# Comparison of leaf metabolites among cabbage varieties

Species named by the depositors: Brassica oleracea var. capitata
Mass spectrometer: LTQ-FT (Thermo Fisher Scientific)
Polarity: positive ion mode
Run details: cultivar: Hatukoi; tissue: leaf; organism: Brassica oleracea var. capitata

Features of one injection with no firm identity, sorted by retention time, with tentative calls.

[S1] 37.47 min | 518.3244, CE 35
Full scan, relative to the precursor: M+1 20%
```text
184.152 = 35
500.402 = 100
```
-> Ion formula probably C26H49NO7P+. This scan alone may not settle the call. Some main peaks are unassigned, so the spectrum may be mixed.

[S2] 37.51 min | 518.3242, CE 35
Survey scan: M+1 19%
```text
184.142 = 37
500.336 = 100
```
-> Ion formula probably C26H49NO7P+. This scan alone may not settle the call. Some main peaks are unassigned, so the spectrum may be mixed.

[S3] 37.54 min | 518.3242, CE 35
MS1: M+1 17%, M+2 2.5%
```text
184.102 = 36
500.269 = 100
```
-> Ion formula probably C26H49NO7P+. This scan alone may not settle the call. Some main peaks are unassigned, so the spectrum may be mixed.

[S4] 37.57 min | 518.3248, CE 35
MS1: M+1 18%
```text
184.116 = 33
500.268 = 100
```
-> Ion formula probably C26H49NO7P+. This scan alone may not settle the call. Some main peaks are unassigned, so the spectrum may be mixed.

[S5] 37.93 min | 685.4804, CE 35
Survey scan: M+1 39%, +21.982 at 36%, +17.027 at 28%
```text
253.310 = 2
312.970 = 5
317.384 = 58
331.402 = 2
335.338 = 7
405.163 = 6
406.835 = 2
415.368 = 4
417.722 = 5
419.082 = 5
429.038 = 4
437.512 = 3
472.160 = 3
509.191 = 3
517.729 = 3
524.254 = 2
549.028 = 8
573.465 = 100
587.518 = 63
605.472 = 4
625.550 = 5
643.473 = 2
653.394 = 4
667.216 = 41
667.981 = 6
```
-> Ion formula probably C38H70O8P+. This scan alone may not settle the call. Some main peaks are unassigned, so the spectrum may be mixed.

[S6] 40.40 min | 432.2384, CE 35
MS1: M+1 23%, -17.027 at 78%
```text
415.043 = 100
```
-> Ion formula probably C24H34NO6+. This scan alone may not settle the call. Some main peaks are unassigned, so the spectrum may be mixed.

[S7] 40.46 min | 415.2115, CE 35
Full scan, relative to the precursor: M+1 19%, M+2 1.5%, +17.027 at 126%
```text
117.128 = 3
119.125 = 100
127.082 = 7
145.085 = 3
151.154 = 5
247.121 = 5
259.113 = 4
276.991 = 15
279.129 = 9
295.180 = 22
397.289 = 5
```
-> Ion formula probably C24H31O6+. Another ion of the same compound would help confirm this. Some main peaks are unassigned, so the spectrum may be mixed.

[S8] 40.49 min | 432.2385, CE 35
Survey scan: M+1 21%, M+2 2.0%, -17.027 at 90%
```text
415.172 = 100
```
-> Ion formula probably C24H34NO6+. This scan alone may not settle the call. Some main peaks are unassigned, so the spectrum may be mixed.
